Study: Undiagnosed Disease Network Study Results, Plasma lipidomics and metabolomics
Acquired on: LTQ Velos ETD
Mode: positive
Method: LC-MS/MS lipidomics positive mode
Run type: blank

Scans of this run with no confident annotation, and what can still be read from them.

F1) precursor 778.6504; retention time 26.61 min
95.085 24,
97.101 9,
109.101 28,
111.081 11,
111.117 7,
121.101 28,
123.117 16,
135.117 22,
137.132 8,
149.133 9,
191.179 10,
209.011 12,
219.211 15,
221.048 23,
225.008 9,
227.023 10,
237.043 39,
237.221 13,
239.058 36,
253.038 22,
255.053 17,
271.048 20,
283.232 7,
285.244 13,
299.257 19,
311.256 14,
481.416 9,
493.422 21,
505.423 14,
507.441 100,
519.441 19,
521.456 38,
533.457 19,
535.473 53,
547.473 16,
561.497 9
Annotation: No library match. Formula: undetermined. Small ions: 149.133 C11H17+, 137.132 C10H17+, 135.117 C10H15+, 123.117 C9H15+, 121.101 C9H13+, 111.117 C8H15+, 111.081 C7H11O+, 109.101 C8H13+, 97.101 C7H13+, 95.085 C7H11+.

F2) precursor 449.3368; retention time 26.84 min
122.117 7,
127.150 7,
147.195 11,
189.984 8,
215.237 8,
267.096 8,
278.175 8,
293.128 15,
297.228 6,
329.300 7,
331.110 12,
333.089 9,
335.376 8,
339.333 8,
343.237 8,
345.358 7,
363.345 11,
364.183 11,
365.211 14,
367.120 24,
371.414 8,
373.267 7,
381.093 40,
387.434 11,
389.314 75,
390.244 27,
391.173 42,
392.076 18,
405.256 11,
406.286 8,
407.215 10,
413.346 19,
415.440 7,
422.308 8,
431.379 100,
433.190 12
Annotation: Ion formula probably C26H45N2O4+. Some main peaks are unassigned, so the spectrum may be mixed.

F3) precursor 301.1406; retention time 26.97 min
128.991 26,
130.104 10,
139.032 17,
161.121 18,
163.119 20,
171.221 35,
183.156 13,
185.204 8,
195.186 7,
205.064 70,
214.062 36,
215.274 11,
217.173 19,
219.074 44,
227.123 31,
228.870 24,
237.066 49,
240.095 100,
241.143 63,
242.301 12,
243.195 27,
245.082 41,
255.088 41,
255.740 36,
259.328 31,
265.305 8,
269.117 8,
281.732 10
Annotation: Ion formula C16H22NaO4+; adduct and structure open. Another ion of the same compound would help confirm this.

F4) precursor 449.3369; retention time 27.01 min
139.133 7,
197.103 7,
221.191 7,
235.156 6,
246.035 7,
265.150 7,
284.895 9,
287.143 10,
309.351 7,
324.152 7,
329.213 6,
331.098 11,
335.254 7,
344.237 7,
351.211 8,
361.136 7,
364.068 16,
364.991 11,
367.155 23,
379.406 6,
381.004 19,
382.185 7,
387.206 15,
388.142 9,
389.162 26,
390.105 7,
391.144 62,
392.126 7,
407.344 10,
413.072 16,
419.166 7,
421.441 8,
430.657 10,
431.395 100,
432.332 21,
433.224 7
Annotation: Ion formula probably C26H45N2O4+. This scan alone may not settle the call. Some main peaks are unassigned, so the spectrum may be mixed.

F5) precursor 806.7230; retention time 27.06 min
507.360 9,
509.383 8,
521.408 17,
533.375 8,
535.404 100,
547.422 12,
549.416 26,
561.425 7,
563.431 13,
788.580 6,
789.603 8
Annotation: Ion formula probably C50H96NO6+. Some main peaks are unassigned, so the spectrum may be mixed.

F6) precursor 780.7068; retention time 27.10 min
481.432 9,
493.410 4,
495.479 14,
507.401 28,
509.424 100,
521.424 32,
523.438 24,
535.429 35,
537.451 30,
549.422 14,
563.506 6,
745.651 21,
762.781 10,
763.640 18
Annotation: Ion formula probably C48H94NO6+.

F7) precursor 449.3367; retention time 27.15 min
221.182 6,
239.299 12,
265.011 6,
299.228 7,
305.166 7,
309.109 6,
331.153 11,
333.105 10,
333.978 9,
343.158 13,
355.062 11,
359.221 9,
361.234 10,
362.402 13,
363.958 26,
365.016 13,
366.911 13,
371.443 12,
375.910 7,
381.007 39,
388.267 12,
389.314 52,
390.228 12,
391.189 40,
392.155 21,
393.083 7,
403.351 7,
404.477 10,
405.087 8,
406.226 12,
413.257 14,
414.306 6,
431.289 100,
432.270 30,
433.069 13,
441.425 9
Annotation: Ion formula probably C26H45N2O4+. This scan alone may not settle the call. Some main peaks are unassigned, so the spectrum may be mixed.

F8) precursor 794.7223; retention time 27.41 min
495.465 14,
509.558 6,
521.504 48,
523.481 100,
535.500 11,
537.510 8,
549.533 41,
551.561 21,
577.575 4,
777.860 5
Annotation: Ion formula probably C49H96NO6+.

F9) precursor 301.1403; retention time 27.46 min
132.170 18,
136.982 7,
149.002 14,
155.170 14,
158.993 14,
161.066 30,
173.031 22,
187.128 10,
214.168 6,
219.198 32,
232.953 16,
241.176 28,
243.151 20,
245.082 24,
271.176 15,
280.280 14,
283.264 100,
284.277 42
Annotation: Ion formula C16H22NaO4+; adduct and structure open. Another ion of the same compound would help confirm this. Some main peaks are unassigned, so the spectrum may be mixed.

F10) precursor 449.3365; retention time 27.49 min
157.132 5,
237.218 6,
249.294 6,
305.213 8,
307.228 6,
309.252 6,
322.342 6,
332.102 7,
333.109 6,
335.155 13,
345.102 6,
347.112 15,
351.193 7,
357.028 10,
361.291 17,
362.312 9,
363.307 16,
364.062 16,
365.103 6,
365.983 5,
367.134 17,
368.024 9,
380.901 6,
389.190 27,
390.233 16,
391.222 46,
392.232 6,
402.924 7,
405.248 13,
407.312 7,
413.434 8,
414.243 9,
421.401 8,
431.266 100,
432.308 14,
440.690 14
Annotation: Ion formula probably C26H45N2O4+. This scan alone may not settle the call. Some main peaks are unassigned, so the spectrum may be mixed.

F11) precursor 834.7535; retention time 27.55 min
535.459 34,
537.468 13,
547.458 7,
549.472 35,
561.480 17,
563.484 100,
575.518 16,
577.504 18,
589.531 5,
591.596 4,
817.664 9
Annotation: Ion formula probably C52H100NO6+. Some main peaks are unassigned, so the spectrum may be mixed.

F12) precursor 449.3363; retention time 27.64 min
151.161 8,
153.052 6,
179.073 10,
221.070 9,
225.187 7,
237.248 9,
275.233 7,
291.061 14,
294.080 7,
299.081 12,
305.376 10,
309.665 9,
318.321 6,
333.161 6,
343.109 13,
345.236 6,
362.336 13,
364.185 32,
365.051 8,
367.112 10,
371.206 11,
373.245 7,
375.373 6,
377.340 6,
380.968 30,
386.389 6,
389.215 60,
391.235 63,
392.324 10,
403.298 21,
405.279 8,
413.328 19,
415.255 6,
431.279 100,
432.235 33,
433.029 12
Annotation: Ion formula probably C26H45N2O4+. This scan alone may not settle the call. Some main peaks are unassigned, so the spectrum may be mixed.

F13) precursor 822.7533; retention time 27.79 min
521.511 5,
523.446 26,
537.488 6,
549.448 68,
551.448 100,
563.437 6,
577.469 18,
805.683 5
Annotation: Ion formula probably C51H100NO6+. This scan alone may not settle the call. Some main peaks are unassigned, so the spectrum may be mixed.

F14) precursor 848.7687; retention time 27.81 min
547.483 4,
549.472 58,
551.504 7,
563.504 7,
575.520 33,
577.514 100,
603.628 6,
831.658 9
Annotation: Ion formula C53H102NO6+; adduct and structure open.

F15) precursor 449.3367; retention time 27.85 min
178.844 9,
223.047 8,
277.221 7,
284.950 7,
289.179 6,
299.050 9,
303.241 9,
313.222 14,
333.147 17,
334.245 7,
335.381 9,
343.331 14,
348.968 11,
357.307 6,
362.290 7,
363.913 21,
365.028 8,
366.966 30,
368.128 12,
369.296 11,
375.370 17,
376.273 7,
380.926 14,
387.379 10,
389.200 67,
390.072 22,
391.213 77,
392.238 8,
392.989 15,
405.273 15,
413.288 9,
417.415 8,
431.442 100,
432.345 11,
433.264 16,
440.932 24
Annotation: Ion formula probably C26H45N2O4+. This scan alone may not settle the call. Some main peaks are unassigned, so the spectrum may be mixed.

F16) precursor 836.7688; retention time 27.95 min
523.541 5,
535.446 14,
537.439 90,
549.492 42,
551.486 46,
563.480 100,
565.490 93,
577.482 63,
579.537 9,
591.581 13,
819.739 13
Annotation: Ion formula probably C52H102NO6+. Some main peaks are unassigned, so the spectrum may be mixed.
